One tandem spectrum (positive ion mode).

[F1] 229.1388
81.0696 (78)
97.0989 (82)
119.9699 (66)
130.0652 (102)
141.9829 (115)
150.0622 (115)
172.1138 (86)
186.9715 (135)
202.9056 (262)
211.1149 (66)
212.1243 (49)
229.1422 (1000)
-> No confident match or formula. It comes off at 11.4 min.

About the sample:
Species: Mus musculus
Acquired on: maXis
Title: CalTech murine model autism study
Repository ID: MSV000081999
